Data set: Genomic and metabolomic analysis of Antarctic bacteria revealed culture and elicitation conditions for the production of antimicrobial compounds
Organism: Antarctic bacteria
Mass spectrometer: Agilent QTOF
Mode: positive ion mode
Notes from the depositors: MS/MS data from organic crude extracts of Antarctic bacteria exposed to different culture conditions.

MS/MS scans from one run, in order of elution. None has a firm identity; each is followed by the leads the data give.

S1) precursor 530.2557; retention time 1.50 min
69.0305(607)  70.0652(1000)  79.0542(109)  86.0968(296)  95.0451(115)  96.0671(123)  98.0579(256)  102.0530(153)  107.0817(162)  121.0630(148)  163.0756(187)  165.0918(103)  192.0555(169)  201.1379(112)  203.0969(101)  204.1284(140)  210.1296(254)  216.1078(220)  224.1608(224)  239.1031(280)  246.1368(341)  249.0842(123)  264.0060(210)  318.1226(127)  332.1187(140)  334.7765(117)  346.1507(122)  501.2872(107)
By mass alone: 102.0530 C4H8NO2+, 86.0968 C5H12N+, 79.0542 C6H7+, 70.0652 C4H8N+. Formula: undetermined. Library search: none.

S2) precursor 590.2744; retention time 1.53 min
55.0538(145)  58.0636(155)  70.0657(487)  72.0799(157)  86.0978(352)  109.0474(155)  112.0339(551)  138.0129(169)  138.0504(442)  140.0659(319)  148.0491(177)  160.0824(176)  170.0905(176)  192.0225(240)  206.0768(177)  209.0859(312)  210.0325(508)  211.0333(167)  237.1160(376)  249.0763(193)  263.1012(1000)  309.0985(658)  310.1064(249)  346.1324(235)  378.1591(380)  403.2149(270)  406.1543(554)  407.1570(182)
By mass alone: 86.0978 C5H12N+, 72.0799 C4H10N+, 70.0657 C4H8N+, 58.0636 C3H8N+, 55.0538 C4H7+. Formula: undetermined. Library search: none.

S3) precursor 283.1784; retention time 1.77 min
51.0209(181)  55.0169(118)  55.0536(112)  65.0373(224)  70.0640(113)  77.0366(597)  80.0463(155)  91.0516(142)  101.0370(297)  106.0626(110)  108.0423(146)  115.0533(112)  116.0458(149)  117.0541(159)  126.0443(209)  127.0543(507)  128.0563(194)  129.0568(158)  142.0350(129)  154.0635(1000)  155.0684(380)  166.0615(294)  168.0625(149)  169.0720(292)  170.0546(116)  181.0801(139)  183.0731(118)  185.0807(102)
Ion formula probably C18H23N2O+. Some main peaks are unassigned, so the spectrum may be mixed.

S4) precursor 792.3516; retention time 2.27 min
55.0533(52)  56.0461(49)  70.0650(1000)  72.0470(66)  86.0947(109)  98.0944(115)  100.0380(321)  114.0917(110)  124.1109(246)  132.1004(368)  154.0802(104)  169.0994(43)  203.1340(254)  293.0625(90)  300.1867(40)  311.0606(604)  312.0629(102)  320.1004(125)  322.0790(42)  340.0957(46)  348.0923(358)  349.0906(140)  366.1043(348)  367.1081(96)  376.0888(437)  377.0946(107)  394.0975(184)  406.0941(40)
By mass alone: 86.0947 C5H12N+, 70.0650 C4H8N+, 55.0533 C4H7+. Formula: undetermined. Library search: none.

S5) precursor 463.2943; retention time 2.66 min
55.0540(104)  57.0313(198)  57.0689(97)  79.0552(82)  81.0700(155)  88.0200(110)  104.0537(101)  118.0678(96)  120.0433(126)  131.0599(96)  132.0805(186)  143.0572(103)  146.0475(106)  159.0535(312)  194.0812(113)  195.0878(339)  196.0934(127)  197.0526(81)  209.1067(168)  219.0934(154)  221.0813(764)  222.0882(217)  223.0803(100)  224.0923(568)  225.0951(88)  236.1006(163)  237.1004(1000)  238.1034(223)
By mass alone: 132.0805 C9H10N+, 81.0700 C6H9+, 79.0552 C6H7+, 57.0689 C4H9+, 55.0540 C4H7+. Formula: undetermined. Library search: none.
